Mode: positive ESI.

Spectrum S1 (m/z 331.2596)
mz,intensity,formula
70.0647,15,C4H8N+
71.0841,2,
74.0564,4,
83.0851,4,C6H11+
88.0760,100,C4H10NO+
95.0832,4,
106.0873,20,C4H12NO2+
109.1006,3,
123.1103,5,
163.1483,5,C12H19+
173.1296,4,
208.1692,7,
226.1807,5,C13H24NO2+
252.1880,4,
270.2041,21,C15H28NO3+
313.2536,5,
314.2462,2,
331.2608,7,C17H35N2O4+ precursor
-> C17H35N2O4+; most likely C17H34N2O4 as [M+H]+. No structure assigned. Estimated probability 0.84. RT 16.6 min.

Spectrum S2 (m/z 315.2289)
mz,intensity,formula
58.0653,100,C3H8N+
96.0922,15,
141.1387,16,C8H17N2+
149.0557,17,C4H9N2O4+
163.1519,10,
182.1495,20,
208.7606,7,
252.1948,11,C15H26NO2+
269.2445,5,
298.1920,49,
-> Composition C16H31N2O4+; not identified further. A better scan would help confirm this. Estimated probability 0.94. RT 16.8 min.
Possible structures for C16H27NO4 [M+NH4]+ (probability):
  0.25 3-oxo-C12 homoserine lactone, CCCCCCCCCC(=O)CC(=O)NC1CCOC1=O
  0.75 something else

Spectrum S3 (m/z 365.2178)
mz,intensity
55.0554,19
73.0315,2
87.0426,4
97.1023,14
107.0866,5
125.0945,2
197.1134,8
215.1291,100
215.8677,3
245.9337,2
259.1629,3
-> By mass alone: 97.1023 C7H13+, 55.0554 C4H7+. RT 16.8 min.

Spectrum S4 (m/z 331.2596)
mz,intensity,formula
56.0490,11,C3H6N+
58.0682,8,
70.0623,40,
74.0606,82,C3H8NO+
86.0591,16,C4H8NO+
88.0764,100,C4H10NO+
97.1013,8,C7H13+
104.0702,93,C4H10NO2+
106.0848,29,C4H12NO2+
109.0993,25,C8H13+
121.0991,7,C9H13+
127.1019,10,
137.0963,24,C9H13O+
180.1739,10,C12H22N+
181.1525,11,
208.1640,11,
253.1714,10,
270.2024,22,C15H28NO3+
-> C17H35N2O4+; most likely C17H34N2O4 as [M+H]+. No structure assigned. A better scan would help confirm this. Estimated probability 0.81. RT 16.8 min.

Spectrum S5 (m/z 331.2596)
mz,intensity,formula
58.0618,14,
60.0488,14,
70.0645,23,C4H8N+
74.0589,40,C3H8NO+
83.0795,19,
86.0593,38,C4H8NO+
88.0749,100,C4H10NO+
89.0761,15,
95.0889,14,
104.0707,76,C4H10NO2+
106.0873,22,C4H12NO2+
107.0806,10,C3H11N2O2+
109.0979,11,
110.0911,22,
175.1521,12,
180.1743,19,C12H22N+
198.1848,21,C12H24NO+
226.1773,13,C13H24NO2+
-> Ion formula probably C17H35N2O4+. Estimated probability 0.59. RT 16.9 min.

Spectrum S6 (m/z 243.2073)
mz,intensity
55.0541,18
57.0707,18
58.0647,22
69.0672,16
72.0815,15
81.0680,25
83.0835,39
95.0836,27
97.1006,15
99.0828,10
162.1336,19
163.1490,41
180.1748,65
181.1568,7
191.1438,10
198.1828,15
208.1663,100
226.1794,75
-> Losses from the precursor: NH3 to 226.1794, CH3NO to 198.1828. By mass alone: 163.1490 C12H19+, 97.1006 C7H13+, 83.0835 C6H11+, 72.0815 C4H10N+, 58.0647 C3H8N+, 57.0707 C4H9+, 55.0541 C4H7+. RT 16.9 min.

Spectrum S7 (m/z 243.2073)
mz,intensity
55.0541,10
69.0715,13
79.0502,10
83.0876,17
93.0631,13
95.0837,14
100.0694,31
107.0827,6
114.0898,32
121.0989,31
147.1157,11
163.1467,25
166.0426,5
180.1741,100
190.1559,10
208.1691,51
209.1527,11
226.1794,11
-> Losses from the precursor: NH3 to 226.1794, H2O + NH3 to 208.1691. Candidate ion formulas, none certain: C13H27N2O2+ 0.81. If right, neutral C13H26N2O2, [M+H]+. Assuming C13H27N2O2+: peaks explained: 226.1794 C13H24NO2+, 208.1691 C13H22NO+, 180.1741 C12H22N+, 163.1467 C12H19+, 147.1157 C11H15+, 114.0898 C6H12NO+, 107.0827 C3H11N2O2+, 95.0837 C7H11+, 55.0541 C4H7+. RT 17.2 min.

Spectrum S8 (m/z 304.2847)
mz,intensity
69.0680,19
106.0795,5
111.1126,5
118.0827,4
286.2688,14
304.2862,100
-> Composition C17H38NO3+; not identified further. A better scan would help confirm this. RT 17.6 min.

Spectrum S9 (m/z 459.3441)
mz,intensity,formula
69.0743,36,
81.0702,34,C6H9+
93.0701,8,C7H9+
97.0591,23,
111.0793,20,C7H11O+
114.0909,43,C6H12NO+
125.0992,5,
125.1335,12,C9H17+
131.0876,12,
149.1328,29,C11H17+
150.1367,13,
166.1548,51,
184.1680,56,C11H22NO+
194.1500,65,
197.1633,8,C11H21N2O+
212.1629,100,C12H22NO2+
244.1517,31,C12H22NO4+
447.2802,5,
-> Ion formula probably C24H47N2O6+. Estimated probability 0.89. RT 17.6 min.

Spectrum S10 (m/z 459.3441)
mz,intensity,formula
55.0536,14,C4H7+
67.0543,5,C5H7+
81.0682,11,C6H9+
83.0828,10,
97.0997,7,C7H13+
107.0852,6,C8H11+
111.0785,6,C7H11O+
117.0717,5,
125.1288,15,
149.1311,21,C11H17+
159.1165,5,C12H15+
166.1584,33,C11H20N+
167.1419,12,C11H19O+
177.1255,9,C12H17O+
184.1680,12,C11H22NO+
194.1537,71,C12H20NO+
195.1391,7,
212.1634,100,C12H22NO2+
-> Ion formula probably C24H47N2O6+. Estimated probability 0.89. RT 17.7 min.

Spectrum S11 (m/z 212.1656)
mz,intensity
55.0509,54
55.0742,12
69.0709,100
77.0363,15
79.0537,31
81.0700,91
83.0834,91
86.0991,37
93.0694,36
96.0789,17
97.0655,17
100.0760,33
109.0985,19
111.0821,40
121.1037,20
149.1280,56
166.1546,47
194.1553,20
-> Composition C12H22NO2+; not identified further. A better scan would help confirm this. Much of the strong signal is not assigned to this ion. RT 17.7 min.

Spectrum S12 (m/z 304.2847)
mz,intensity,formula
70.0649,3,C4H8N+
88.0739,7,C4H10NO+
97.0997,11,C7H13+
100.0452,7,
100.0806,3,
102.0906,8,C5H12NO+
106.0848,10,C4H12NO2+
118.0845,7,C5H12NO2+
135.1184,11,
286.2740,64,C17H36NO2+
304.2827,100,C17H38NO3+ precursor
-> C17H38NO3+; most likely C17H37NO3 as [M+H]+. No structure assigned. Estimated probability 0.79. RT 17.8 min.
Possible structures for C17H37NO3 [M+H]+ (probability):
  0.20 CCCCCCCCCCCC(O)CN(CCO)CCO (in silico)
  0.80 something else

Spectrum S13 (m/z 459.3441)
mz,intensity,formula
55.0540,8,C4H7+
69.0682,5,C5H9+
81.0695,6,C6H9+
83.0847,22,C6H11+
93.0678,7,C7H9+
95.0814,7,
114.0879,7,
121.1000,7,C9H13+
135.1168,8,C10H15+
149.1324,33,C11H17+
159.1135,5,C7H15N2O2+
166.1585,44,C11H20N+
167.1426,35,C11H19O+
184.1719,12,
194.1541,100,C12H20NO+
195.1389,4,
196.1415,8,
212.1634,93,C12H22NO2+
-> Ion formula probably C24H47N2O6+. Estimated probability 0.89. RT 17.8 min.

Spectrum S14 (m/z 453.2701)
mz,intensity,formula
55.0549,31,C4H7+
71.0478,16,C4H7O+
89.0580,37,C4H9O2+
93.0739,7,
99.0381,9,
123.0788,7,C8H11O+
156.1759,4,
171.1009,8,C9H15O3+
197.1152,7,C11H17O3+
215.1269,100,C11H19O4+
253.1426,4,
-> C21H41O10+; most likely C21H40O10 as [M+H]+. No structure assigned. A better scan would help confirm this. Estimated probability 0.88. RT 17.9 min.
Possible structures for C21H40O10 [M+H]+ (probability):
  0.07 O=C(CCCCCCCC(=O)OCCOCCOCCO)OCCOCCOCCO (in silico)
  0.03 O=C(O)CCCCCCCC(=O)OCCOCCOCCOCCOCCOCCO (in silico)
  0.90 something else

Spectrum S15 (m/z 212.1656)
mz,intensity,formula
55.0163,31,C3H3O+
55.0553,54,C4H7+
67.0541,35,C5H7+
69.0696,97,C5H9+
71.0496,48,C4H7O+
81.0684,64,C6H9+
83.0851,100,C6H11+
85.0647,32,C5H9O+
86.0596,29,C4H8NO+
91.0538,29,C7H7+
93.0684,38,C7H9+
95.0836,45,C7H11+
107.0845,42,C8H11+
121.0998,31,C9H13+
149.1339,100,
159.1151,46,C12H15+
166.1570,98,C11H20N+
194.1525,27,C12H20NO+
-> Composition C12H22NO2+; not identified further. Estimated probability 1.00. RT 17.9 min.
Possible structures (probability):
  0.16 azacyclotridecane-2,13-dione, O=C1CCCCCCCCCCC(=O)N1 as [M+H]+
  0.09 12-amino-12-oxododecanoic acid, NC(=O)CCCCCCCCCCC(=O)O as [M+H-H2O]+ (in silico)
  0.75 something else

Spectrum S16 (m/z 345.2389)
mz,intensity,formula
55.0159,3,
69.0662,6,
70.0598,4,
72.0443,1,
83.0864,8,C6H11+
93.0706,5,C7H9+
95.0869,1,
100.0772,9,
111.0762,3,
116.0703,100,C5H10NO2+
149.1411,2,
166.1551,6,
167.1593,6,
194.1547,14,C12H20NO+
212.1592,5,
256.1901,6,C14H26NO3+
257.1761,18,
328.2040,2,
-> Ion formula probably C17H33N2O5+. A better scan would help confirm this. Estimated probability 0.77. RT 18.0 min.

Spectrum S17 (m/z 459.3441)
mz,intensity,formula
57.0648,9,
69.0684,15,C5H9+
81.0687,7,C6H9+
83.0860,26,C6H11+
84.0746,6,
85.0653,7,C5H9O+
93.0697,6,C7H9+
95.0842,12,C7H11+
97.0620,9,
107.0828,12,
110.0938,11,
149.1324,24,C11H17+
166.1586,33,C11H20N+
167.1422,15,C11H19O+
177.1206,6,
184.1687,23,C11H22NO+
194.1543,100,C12H20NO+
212.1642,73,C12H22NO2+
-> Ion formula probably C24H47N2O6+. Estimated probability 0.89. RT 18.1 min.

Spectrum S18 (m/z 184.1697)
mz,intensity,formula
57.0322,7,C3H5O+
57.0680,14,C4H9+
58.0656,7,C3H8N+
69.0682,22,C5H9+
81.0697,17,C6H9+
83.0851,75,C6H11+
95.0813,14,
96.0886,7,
97.0627,23,C6H9O+
100.0756,33,C5H10NO+
107.0878,40,
121.1002,8,C9H13+
128.0987,14,
138.1264,16,C9H16N+
142.1515,14,
149.1384,11,
167.1415,7,C11H19O+
184.1688,100,C11H22NO+ precursor
-> C11H22NO+; most likely C11H21NO as [M+H]+. No structure assigned. Estimated probability 0.84. RT 18.1 min.
Possible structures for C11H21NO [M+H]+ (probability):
  0.16 azacyclododecan-2-one, O=C1CCCCCCCCCCN1
  0.84 something else

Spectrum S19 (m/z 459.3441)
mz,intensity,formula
69.0682,15,C5H9+
71.0453,10,
81.0704,6,C6H9+
83.0853,12,C6H11+
93.0712,11,
95.0855,10,C7H11+
97.0645,8,C6H9O+
109.0941,10,
124.1106,6,C8H14N+
135.1134,13,C5H15N2O2+
149.1312,30,C11H17+
159.1117,10,C7H15N2O2+
166.1579,35,C11H20N+
167.1407,9,C11H19O+
184.1668,20,C11H22NO+
194.1526,44,C12H20NO+
195.1398,7,
212.1636,100,C12H22NO2+
-> Ion formula probably C24H47N2O6+. Estimated probability 0.89. RT 18.1 min.

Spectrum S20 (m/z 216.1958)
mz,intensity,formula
55.0557,100,
57.0702,21,C4H9+
67.0519,18,
69.0703,32,C5H9+
79.0504,17,
81.0702,30,C6H9+
83.0853,88,C6H11+
93.0670,29,
95.0863,40,C7H11+
97.0999,46,C7H13+
107.0819,28,
111.0816,19,C7H11O+
121.1006,31,C9H13+
125.0944,21,
135.1117,18,
163.1484,37,C12H19+
164.1518,11,
181.1624,20,
-> Composition C12H26NO2+; not identified further. Estimated probability 1.00. RT 18.3 min.

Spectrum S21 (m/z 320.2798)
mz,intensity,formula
55.0505,2,
56.0479,29,C3H6N+
58.0655,21,C3H8N+
60.0416,3,
71.0857,4,C5H11+
74.0610,36,C3H8NO+
81.0706,4,C6H9+
83.0896,9,
86.0550,4,
88.0747,6,C4H10NO+
104.0708,4,C4H10NO2+
118.0865,24,C5H12NO2+
122.0793,36,C4H12NO3+
254.2420,11,
272.2603,89,
273.2653,4,
302.2742,4,
320.2789,100,C17H38NO4+ precursor
-> Ion formula probably C17H38NO4+. Estimated probability 0.71. RT 18.3 min.
Possible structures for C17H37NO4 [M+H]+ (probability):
  0.06 3-decoxy-N,N-bis(2-hydroxyethyl)propan-1-amine oxide, CCCCCCCCCCOCCC[N+]([O-])(CCO)CCO
  0.04 [O-][N+](CCO)(CCO)CCCCCCCCCCCCCO (in silico)
  0.03 CCCCCCCCCCCC(O)C[N+]([O-])(CCO)CCO (in silico)
  0.87 something else

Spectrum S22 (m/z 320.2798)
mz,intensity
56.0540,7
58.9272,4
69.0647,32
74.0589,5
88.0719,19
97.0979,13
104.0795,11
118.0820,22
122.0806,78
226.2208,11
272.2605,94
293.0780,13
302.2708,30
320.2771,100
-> Composition C17H38NO4+; not identified further. A better scan would help confirm this. RT 18.5 min.

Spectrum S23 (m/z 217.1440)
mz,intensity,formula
56.9641,36,
57.0314,19,
57.0657,45,
69.0686,86,C5H9+
71.0849,17,C5H11+
79.0536,22,C6H7+
83.0473,18,C5H7O+
83.0872,21,
91.0511,14,
93.0705,25,C7H9+
95.0874,19,
97.0623,36,
107.0833,33,
119.0790,14,
121.0949,13,
129.1194,17,
135.1174,100,C10H15+
153.1278,41,C10H17O+
-> [M+H]+ of C11H20O4, probably Undecanedioic acid, O=C(O)CCCCCCCCCC(=O)O. A better scan would help confirm this. Estimated probability 0.81. RT 18.6 min.
Possible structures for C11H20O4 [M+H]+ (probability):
  0.81 Undecanedioic acid, O=C(O)CCCCCCCCCC(=O)O
  0.19 something else

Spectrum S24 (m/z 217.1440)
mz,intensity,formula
55.0534,8,C4H7+
57.0712,20,C4H9+
67.0526,38,C5H7+
69.0698,67,C5H9+
71.0529,6,
73.0642,7,C4H9O+
81.0664,11,
95.0837,28,C7H11+
97.0634,56,C6H9O+
99.0421,15,C5H7O2+
107.0830,20,
109.1039,9,
111.0791,8,C7H11O+
111.1074,10,
121.1008,8,C9H13+
135.1149,100,C10H15+
153.1276,31,C10H17O+
181.1123,6,
-> Tentatively Undecanedioic acid, O=C(O)CCCCCCCCCC(=O)O or a related isomer (C11H20O4, [M+H]+). Estimated probability 0.63. RT 18.7 min.
Possible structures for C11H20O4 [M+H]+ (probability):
  0.47 Undecanedioic acid, O=C(O)CCCCCCCCCC(=O)O
  0.53 something else

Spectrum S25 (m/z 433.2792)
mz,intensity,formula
57.0341,15,C3H5O+
67.0559,9,
69.0697,100,C5H9+
73.0658,6,C4H9O+
79.0547,5,C6H7+
83.0870,6,
93.0716,9,
95.0867,32,C7H11+
97.0594,11,
111.0803,8,C7H11O+
135.1159,87,C10H15+
136.0065,21,
153.1266,8,C10H17O+
163.1056,8,
181.1274,12,
199.1367,25,
225.1219,7,
349.7235,18,
-> [2M+H]+ of C11H20O4, probably Undecanedioic acid, O=C(O)CCCCCCCCCC(=O)O. This ion alone may not settle the call. Estimated probability 0.75. RT 19.0 min.

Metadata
Sample origin: Vibrio cholerae
MS platform: 6530A Q-TOF LC/MS
Run details: medium: Lysogeny Broth; strain: O1 El Tor A1552 smooth variant
Data set: Vibrio cholerae in planktonic and biofilm growth modes exposed to Ag nanoparticles
